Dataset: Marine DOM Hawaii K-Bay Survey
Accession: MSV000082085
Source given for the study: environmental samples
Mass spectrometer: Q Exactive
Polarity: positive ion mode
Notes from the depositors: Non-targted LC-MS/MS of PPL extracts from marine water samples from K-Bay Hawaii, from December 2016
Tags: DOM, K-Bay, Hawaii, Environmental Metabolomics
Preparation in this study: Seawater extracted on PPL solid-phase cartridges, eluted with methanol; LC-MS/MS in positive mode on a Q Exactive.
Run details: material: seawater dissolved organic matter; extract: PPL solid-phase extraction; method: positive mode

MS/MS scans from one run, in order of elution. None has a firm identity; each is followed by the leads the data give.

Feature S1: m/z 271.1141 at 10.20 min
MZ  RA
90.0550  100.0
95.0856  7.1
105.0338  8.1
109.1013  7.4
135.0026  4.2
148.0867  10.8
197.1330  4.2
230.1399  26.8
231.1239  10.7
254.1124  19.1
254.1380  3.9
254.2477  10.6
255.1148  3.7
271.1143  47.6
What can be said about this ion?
Fragments with one fitting formula: 109.1013 C8H13+, 95.0856 C7H11+, 90.0550 C3H8NO2+.

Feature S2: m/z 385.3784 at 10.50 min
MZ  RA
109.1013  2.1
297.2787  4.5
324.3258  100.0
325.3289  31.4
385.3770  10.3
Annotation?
Ion C23H49N2O2+, likely [M+H]+ of C23H48N2O2; structure open.
Assigned peaks: m/z 297.2787 C19H37O2+ (C4H12N2 lost); m/z 324.3258 C21H42NO+ (C2H7NO lost); m/z 385.3770 C23H49N2O2+ (precursor)
Ranked candidates for C23H48N2O2 [M+H]+: 0.49 N,N-dimethyl-3-(octadecanoylamino)propan-1-amine oxide, CCCCCCCCCCCCCCCCCC(=O)NCCC[N+](C)(C)[O-]; 0.51 none of these

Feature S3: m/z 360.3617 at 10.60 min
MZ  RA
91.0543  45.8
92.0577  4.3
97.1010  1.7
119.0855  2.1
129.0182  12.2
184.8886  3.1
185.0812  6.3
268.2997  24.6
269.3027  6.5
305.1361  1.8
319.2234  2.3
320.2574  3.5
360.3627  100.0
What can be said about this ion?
Likely Cetalkonium, CCCCCCCCCCCCCCCC[N+](C)(C)Cc1ccccc1 or a close isomer (C25H46N, [M]+). Class: Benzene and substituted derivatives. This scan alone may not settle the call.
Assigned peaks: m/z 91.0543 C7H7+; m/z 119.0855 C9H11+; m/z 268.2997 C18H38N+ (C7H8 lost); m/z 360.3627 C25H46N+ (precursor)
Ranked candidates for C25H46N [M]+: 0.83 Cetalkonium, CCCCCCCCCCCCCCCC[N+](C)(C)Cc1ccccc1; 0.17 none of these

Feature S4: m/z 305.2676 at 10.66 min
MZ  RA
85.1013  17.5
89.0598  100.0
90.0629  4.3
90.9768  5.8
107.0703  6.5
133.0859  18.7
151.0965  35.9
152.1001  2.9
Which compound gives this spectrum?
[M+H]+ of C17H36O4; a weak lead is 2-[2-(2-undecoxyethoxy)ethoxy]ethanol, CCCCCCCCCCCOCCOCCOCCO or something close to it. Class: Organooxygen compounds.
Assigned peaks: m/z 85.1013 C6H13+; m/z 107.0703 C4H11O3+; m/z 151.0965 C6H15O4+
Ranked candidates for C17H36O4 [M+H]+: 0.63 2-[2-(2-undecoxyethoxy)ethoxy]ethanol, CCCCCCCCCCCOCCOCCOCCO; 0.04 2-[2-[2-(8-methyldecoxy)ethoxy]ethoxy]ethanol, CCC(C)CCCCCCCOCCOCCOCCO; 0.03 2-[2-[2-(2-methyldecoxy)ethoxy]ethoxy]ethanol, CCCCCCCCC(C)COCCOCCOCCO; 0.30 none of these

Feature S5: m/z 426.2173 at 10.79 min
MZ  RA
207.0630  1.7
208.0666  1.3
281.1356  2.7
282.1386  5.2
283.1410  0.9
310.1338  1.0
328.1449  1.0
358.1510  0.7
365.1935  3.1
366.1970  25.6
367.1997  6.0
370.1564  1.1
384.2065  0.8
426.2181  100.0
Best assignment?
Tentative composition C27H28N3O2+.
Assigned peaks: m/z 282.1386 C22H18+•; m/z 310.1338 C21H16N3+; m/z 328.1449 C21H18N3O+ (C6H10O lost); m/z 366.1970 C25H24N3+ (C2H4O2 lost); m/z 370.1564 C23H20N3O2+ (C4H8 lost); m/z 426.2181 C27H28N3O2+ (precursor)

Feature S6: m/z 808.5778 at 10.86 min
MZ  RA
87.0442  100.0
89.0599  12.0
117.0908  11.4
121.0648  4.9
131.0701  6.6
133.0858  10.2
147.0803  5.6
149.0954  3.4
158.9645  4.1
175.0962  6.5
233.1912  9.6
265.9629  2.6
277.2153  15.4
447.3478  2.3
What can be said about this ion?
Ion C42H82NO13+, likely [M+NH4]+ of C42H78O13; structure open.
Assigned peaks: m/z 87.0442 C4H7O2+; m/z 89.0599 C4H9O2+; m/z 117.0908 C6H13O2+; m/z 121.0648 C8H9O+; m/z 131.0701 C6H11O3+; m/z 133.0858 C6H13O3+; m/z 147.0803 C10H11O+; m/z 175.0962 C8H15O4+; m/z 233.1912 C16H25O+; m/z 277.2153 C18H29O2+
Ranked candidates for C42H78O13 [M+NH4]+: 0.07 CCCCCCCCc1ccc(OCCOCCOCCOCCOCCOCCOCCOCCOCCOCCOCCOCCOCCCC)cc1; 0.03 CC(C)CCCCC(CC(C)C)c1ccc(OCCOCCOCCOCCOCCOCCOCCOCCOCCOCCOCCOCCO)cc1; 0.90 none of these

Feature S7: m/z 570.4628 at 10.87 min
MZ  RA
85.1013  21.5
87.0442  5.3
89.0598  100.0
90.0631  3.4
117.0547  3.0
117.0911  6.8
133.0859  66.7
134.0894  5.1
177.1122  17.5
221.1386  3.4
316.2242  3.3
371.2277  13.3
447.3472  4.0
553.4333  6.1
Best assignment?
Fragments with one fitting formula: 89.0598 C4H9O2+, 87.0442 C4H7O2+, 85.1013 C6H13+. Often a marker: 89.0598 (polyethylene glycol unit); isomers are possible.

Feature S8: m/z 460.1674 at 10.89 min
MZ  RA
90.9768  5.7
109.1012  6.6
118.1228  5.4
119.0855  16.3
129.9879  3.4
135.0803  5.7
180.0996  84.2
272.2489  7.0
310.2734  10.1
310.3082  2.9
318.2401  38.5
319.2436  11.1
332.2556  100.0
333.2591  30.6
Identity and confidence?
Fragments with one fitting formula: 119.0855 C9H11+, 118.1228 C6H16NO+, 109.1012 C8H13+.

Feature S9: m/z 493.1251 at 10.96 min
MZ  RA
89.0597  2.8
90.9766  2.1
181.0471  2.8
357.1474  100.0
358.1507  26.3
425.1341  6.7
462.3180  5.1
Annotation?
Ranked ion formulas (unconfirmed): C20H26N2NaO9S+ 0.12.

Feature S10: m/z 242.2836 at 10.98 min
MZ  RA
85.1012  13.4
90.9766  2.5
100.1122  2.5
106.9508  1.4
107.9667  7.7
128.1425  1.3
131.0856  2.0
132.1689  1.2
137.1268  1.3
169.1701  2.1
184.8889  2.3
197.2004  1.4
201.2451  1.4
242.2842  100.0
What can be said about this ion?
The ion is C16H36N+.

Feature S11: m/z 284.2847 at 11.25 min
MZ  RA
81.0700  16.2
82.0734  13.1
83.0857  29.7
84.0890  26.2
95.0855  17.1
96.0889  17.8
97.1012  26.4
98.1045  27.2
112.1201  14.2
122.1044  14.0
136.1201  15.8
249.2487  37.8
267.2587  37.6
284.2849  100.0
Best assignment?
Neutral losses: NH3 to 267.2587, H2O + NH3 to 249.2487. Fragments with one fitting formula: 83.0857 C6H11+, 81.0700 C6H9+.

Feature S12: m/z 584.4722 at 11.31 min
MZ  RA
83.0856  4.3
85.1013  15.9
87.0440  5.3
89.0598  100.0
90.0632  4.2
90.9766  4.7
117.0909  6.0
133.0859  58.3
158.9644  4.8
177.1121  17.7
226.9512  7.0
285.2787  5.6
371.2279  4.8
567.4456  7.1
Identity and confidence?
[M+NH4]+ of C30H62O9; a weak lead is CCCCCCCCCCCCCCOCCOCCOCCOCCOCCOCCOCCOCCO or something close to it. Class: Organooxygen compounds.
Assigned peaks: m/z 83.0856 C6H11+; m/z 85.1013 C6H13+; m/z 87.0440 C4H7O2+; m/z 89.0598 C4H9O2+; m/z 117.0909 C6H13O2+; m/z 133.0859 C6H13O3+; m/z 177.1121 C8H17O4+; m/z 285.2787 C18H37O2+; m/z 371.2279 C16H35O9+; m/z 567.4456 C30H63O9+ (NH3 lost)
Ranked candidates for C30H62O9 [M+NH4]+: 0.65 CCCCCCCCCCCCCCOCCOCCOCCOCCOCCOCCOCCOCCO; 0.35 none of these

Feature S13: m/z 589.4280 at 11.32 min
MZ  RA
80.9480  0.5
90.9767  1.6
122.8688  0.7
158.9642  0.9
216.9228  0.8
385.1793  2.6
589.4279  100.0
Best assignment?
The ion is C30H62NaO9+. Another ion of the same compound would help confirm this.

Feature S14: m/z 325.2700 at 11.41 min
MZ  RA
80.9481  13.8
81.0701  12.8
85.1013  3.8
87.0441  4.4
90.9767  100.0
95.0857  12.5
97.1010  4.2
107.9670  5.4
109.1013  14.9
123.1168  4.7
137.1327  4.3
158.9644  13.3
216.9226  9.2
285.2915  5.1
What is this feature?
Fragments with one fitting formula: 109.1013 C8H13+, 95.0857 C7H11+, 81.0701 C6H9+.

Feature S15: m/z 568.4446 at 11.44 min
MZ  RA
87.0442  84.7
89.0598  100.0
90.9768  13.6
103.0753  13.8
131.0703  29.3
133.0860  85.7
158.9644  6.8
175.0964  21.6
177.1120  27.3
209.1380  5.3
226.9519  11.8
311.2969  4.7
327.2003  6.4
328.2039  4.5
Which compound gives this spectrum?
Ranked ion formulas (unconfirmed): C29H62NO9+ 0.16. Fragments with one fitting formula: 89.0598 C4H9O2+, 87.0442 C4H7O2+. Often a marker: 89.0598 (polyethylene glycol unit); isomers are possible.
